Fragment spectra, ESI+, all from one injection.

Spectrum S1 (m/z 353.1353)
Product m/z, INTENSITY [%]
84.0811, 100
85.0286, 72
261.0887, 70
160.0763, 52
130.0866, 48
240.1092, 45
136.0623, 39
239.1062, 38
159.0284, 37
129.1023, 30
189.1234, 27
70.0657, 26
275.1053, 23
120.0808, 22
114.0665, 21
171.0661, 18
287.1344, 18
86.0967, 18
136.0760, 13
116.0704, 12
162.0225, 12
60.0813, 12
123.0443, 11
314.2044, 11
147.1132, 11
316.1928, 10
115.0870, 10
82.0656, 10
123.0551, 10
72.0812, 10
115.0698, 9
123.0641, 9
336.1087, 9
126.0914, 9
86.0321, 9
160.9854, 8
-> Not annotated. Retention 41 s.

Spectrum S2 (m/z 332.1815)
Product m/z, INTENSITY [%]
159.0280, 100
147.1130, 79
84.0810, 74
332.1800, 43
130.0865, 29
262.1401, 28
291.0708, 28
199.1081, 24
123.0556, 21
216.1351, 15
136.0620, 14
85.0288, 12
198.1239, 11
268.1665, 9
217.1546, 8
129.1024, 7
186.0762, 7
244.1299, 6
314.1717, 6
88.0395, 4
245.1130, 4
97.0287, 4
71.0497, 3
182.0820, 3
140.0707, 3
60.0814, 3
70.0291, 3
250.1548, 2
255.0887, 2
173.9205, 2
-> Best ion formula, uncertain: C14H26N3O6+. Retention 65 s.
Peaks: m/z 84.0810 C5H10N+; m/z 85.0288 C4H5O2+; m/z 88.0395 C3H6NO2+; m/z 123.0556 C6H7N2O+; m/z 129.1024 C6H13N2O+; m/z 130.0865 C6H12NO2+; m/z 147.1130 C6H15N2O2+; m/z 186.0762 C8H12NO4+; m/z 198.1239 C9H16N3O2+; m/z 199.1081 C9H15N2O3+; m/z 216.1351 C9H18N3O3+; m/z 217.1546 C10H21N2O3+; m/z 244.1299 C10H18N3O4+ loss of C4H8O2; m/z 245.1130 C10H17N2O5+ loss of C4H9NO; m/z 262.1401 C10H20N3O5+ loss of C4H6O; m/z 268.1665 C13H22N3O3+ loss of CH2O2 + H2O; m/z 314.1717 C14H24N3O5+ loss of H2O; m/z 332.1800 precursor

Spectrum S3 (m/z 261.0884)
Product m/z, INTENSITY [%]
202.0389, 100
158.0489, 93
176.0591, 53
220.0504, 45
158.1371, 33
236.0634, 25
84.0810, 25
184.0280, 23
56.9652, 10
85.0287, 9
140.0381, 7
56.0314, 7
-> [M+Na]+ of C8H18N2O4S; probably 4-(2-Hydroxyethyl)-1-piperazineethanesulfonic acid, O=S(=O)(O)CCN1CCN(CCO)CC1 or a near isomer. This ion alone may not settle the call. Retention 76 s.
Peaks: m/z 84.0810 C5H10N+; m/z 85.0287 C4H5O2+; m/z 140.0381 C3H10NO3S+

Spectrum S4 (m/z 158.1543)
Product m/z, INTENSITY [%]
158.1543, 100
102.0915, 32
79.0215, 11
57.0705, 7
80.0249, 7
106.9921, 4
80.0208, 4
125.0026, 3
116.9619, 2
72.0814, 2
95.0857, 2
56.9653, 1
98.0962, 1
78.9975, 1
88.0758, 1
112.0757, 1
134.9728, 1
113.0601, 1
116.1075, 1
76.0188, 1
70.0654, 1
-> Ion C9H20NO+, likely [M+H]+ of C9H19NO; structure open. Retention 498 s.
Peaks: m/z 57.0705 C4H9+; m/z 72.0814 C4H10N+ loss of C5H10O; m/z 95.0857 C7H11+ loss of C2H9NO; m/z 102.0915 C5H12NO+ loss of C4H8; m/z 158.1543 precursor
Chance of each structure for C9H19NO [M+H]+: N,N-dibutylformamide, CCCCN(C=O)CCCC, p=18%; not listed, p=82%

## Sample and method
Species: Mus musculus
Acquired on: Q Exactive
Preparation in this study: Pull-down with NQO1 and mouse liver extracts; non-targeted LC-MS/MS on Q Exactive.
This injection: material: liver extract
Project: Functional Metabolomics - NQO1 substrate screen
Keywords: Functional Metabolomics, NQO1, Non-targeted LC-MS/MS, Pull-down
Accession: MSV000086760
